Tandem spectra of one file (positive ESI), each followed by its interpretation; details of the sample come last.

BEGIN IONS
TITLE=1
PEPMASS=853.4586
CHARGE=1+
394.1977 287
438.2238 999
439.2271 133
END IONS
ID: Best ion formula, uncertain: C48H66N2NaO10+. Another ion of the same compound would help confirm this. RT 5.5 min.
Peak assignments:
m/z 394.1977 C22H29NNaO4+
m/z 438.2238 C24H33NNaO5+

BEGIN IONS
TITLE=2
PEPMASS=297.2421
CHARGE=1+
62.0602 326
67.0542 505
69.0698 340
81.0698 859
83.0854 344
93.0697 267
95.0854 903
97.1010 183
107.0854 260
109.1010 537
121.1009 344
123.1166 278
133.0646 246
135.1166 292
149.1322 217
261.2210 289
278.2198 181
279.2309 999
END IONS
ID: A weak lead: FA 18:1;O2, C18H34O4, [M+H-H2O]+. RT 5.5 min.
Peak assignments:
m/z 67.0542 C5H7+
m/z 69.0698 C5H9+
m/z 81.0698 C6H9+
m/z 83.0854 C6H11+
m/z 93.0697 C7H9+
m/z 95.0854 C7H11+
m/z 97.1010 C7H13+
m/z 107.0854 C8H11+
m/z 109.1010 C8H13+
m/z 123.1166 C9H15+
m/z 133.0646 C9H9O+
m/z 135.1166 C10H15+
m/z 149.1322 C11H17+
m/z 261.2210 C18H29O+
m/z 279.2309 C18H31O2+

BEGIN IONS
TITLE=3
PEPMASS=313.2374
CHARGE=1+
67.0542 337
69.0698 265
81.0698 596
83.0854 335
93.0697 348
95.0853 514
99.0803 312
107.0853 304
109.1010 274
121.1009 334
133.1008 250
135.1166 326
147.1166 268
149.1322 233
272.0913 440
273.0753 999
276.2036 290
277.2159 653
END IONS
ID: The ion is C18H33O4+. RT 5.5 min.
Peak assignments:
m/z 67.0542 C5H7+
m/z 69.0698 C5H9+
m/z 81.0698 C6H9+
m/z 83.0854 C6H11+
m/z 93.0697 C7H9+
m/z 95.0853 C7H11+
m/z 99.0803 C6H11O+
m/z 107.0853 C8H11+
m/z 109.1010 C8H13+
m/z 133.1008 C10H13+
m/z 135.1166 C10H15+
m/z 147.1166 C11H15+
m/z 149.1322 C11H17+
m/z 277.2159 C18H29O2+

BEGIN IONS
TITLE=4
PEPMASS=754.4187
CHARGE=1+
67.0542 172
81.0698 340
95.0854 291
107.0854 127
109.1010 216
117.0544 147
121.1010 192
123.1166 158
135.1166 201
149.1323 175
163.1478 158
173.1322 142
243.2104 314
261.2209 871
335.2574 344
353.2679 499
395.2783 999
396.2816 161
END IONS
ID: Tentative formulas, best first: C35H64NO16+ (score 0.17, explains 100%). Small ions: 173.1322 C13H17+, 163.1478 C12H19+, 149.1323 C11H17+, 135.1166 C10H15+, 123.1166 C9H15+, 117.0544 C5H9O3+, 109.1010 C8H13+, 107.0854 C8H11+, 95.0854 C7H11+, 81.0698 C6H9+, 67.0542 C5H7+. RT 5.5 min.

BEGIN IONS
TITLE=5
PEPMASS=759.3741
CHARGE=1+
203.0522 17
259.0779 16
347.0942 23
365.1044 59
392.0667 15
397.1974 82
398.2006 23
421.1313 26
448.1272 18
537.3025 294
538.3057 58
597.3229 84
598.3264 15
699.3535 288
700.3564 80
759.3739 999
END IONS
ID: Precursor loses C2H4O2 to 699.3535, C6H10O5 to 597.3229. RT 5.5 min.

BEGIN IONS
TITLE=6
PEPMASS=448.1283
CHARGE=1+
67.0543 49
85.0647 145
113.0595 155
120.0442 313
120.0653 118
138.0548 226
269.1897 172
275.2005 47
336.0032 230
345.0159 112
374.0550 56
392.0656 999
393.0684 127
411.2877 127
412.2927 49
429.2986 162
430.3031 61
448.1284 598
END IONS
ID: Precursor loses C4H8 to 392.0656. Small ions: 138.0548 C7H8NO2+, 120.0653 C4H10NO3+, 113.0595 C6H9O2+, 85.0647 C5H9O+. RT 5.5 min.

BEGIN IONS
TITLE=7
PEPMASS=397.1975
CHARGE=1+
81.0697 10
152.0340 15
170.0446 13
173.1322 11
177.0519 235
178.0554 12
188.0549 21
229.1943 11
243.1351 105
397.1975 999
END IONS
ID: Ion C22H30NaO5+, likely [M+Na]+ of C22H30O5; structure open. RT 5.5 min.
Peak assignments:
m/z 81.0697 C6H9+
m/z 173.1322 C13H17+
m/z 177.0519 C8H10NaO3+
m/z 229.1943 C17H25+
m/z 243.1351 C14H20NaO2+
m/z 397.1975 C22H30NaO5+ (precursor)

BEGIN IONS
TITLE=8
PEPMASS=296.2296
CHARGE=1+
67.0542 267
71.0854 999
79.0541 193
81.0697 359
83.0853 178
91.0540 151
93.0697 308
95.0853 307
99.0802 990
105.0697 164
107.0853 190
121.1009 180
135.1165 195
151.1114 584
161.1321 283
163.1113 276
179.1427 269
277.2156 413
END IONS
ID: The ion is C18H31O3+. What was isolated is the M+1 isotope of that ion. RT 5.5 min.

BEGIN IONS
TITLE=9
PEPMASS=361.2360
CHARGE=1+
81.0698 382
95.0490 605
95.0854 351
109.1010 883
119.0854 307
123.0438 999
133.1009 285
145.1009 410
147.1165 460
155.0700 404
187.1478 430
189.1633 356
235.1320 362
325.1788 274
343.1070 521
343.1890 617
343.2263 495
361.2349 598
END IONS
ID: Ion C22H33O4+, likely [M+H]+ of C22H32O4; structure open. Likely class: Prenol lipids. RT 5.5 min.
Peak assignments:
m/z 81.0698 C6H9+
m/z 95.0490 C6H7O+
m/z 95.0854 C7H11+
m/z 109.1010 C8H13+
m/z 119.0854 C9H11+
m/z 123.0438 C7H7O2+
m/z 133.1009 C10H13+
m/z 145.1009 C11H13+
m/z 147.1165 C11H15+
m/z 155.0700 C8H11O3+
m/z 187.1478 C14H19+
m/z 189.1633 C14H21+
m/z 235.1320 C14H19O3+
m/z 343.2263 C22H31O3+
m/z 361.2349 C22H33O4+ (precursor)

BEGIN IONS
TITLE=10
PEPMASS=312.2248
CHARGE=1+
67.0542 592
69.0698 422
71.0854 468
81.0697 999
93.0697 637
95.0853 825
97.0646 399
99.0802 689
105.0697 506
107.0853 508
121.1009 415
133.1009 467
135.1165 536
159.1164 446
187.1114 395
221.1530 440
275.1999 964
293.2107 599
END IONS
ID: Best ion formula, uncertain: C18H31O4+. What was isolated is the M+1 isotope of that ion. RT 5.5 min.

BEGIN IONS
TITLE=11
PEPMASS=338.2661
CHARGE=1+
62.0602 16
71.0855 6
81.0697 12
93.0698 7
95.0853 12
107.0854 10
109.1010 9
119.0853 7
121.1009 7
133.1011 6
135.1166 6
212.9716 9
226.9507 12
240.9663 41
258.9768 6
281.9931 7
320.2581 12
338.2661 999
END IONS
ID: Small ions: 135.1166 C10H15+, 133.1011 C10H13+, 119.0853 C9H11+, 109.1010 C8H13+, 107.0854 C8H11+, 95.0853 C7H11+, 93.0698 C7H9+, 81.0697 C6H9+, 71.0855 C5H11+, 62.0602 C2H8NO+. RT 5.5 min.

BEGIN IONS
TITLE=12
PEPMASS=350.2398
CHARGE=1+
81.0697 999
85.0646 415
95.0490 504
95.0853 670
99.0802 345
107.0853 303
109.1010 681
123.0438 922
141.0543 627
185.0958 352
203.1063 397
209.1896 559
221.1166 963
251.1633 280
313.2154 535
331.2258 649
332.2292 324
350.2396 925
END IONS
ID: Best ion formula, uncertain: C21H33O4+. What was isolated is the M+1 isotope of that ion. RT 5.5 min.

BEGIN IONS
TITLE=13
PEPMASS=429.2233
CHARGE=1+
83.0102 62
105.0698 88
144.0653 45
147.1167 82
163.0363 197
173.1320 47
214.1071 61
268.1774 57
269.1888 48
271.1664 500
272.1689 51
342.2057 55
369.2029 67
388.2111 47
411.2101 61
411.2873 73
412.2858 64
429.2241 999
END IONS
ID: Ion C23H34NaO6+, likely [M+Na]+ of C23H34O6; structure open. RT 5.5 min.
Peak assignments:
m/z 83.0102 C2H4NaO2+
m/z 105.0698 C8H9+
m/z 147.1167 C11H15+
m/z 163.0363 C7H8NaO3+
m/z 173.1320 C13H17+
m/z 269.1888 C19H25O+
m/z 271.1664 C16H24NaO2+
m/z 369.2029 C21H30NaO4+
m/z 429.2241 C23H34NaO6+ (precursor)

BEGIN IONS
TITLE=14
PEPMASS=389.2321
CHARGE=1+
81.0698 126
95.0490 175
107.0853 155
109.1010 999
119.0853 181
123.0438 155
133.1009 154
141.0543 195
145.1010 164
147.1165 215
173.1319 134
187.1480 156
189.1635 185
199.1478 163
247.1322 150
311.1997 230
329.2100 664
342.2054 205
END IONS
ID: Ion C23H33O5+, likely [M+H]+ of C23H32O5; structure open. RT 5.5 min.
Peak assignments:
m/z 81.0698 C6H9+
m/z 95.0490 C6H7O+
m/z 107.0853 C8H11+
m/z 109.1010 C8H13+
m/z 119.0853 C9H11+
m/z 123.0438 C7H7O2+
m/z 133.1009 C10H13+
m/z 141.0543 C7H9O3+
m/z 145.1010 C11H13+
m/z 147.1165 C11H15+
m/z 173.1319 C13H17+
m/z 187.1480 C14H19+
m/z 189.1635 C14H21+
m/z 199.1478 C15H19+
m/z 247.1322 C15H19O3+
m/z 311.1997 C21H27O2+
m/z 329.2100 C21H29O3+

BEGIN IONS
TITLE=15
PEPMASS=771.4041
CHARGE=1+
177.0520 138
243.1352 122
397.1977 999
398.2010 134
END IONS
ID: Best ion formula, uncertain: C44H60NaO10+. RT 5.6 min.
Peak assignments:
m/z 177.0520 C8H10NaO3+
m/z 243.1352 C14H20NaO2+
m/z 397.1977 C22H30NaO5+

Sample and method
Sample origin: Alternaria
Mass spectrometer: Q Exactive
Study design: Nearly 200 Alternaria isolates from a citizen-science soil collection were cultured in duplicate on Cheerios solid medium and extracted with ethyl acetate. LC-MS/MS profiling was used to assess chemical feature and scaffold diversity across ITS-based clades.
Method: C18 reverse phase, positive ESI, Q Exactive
Material: fungal culture extract
Extract: ethyl acetate
Time: 3 weeks
Title: Chemical and Genetic Fungal Diversity
Repository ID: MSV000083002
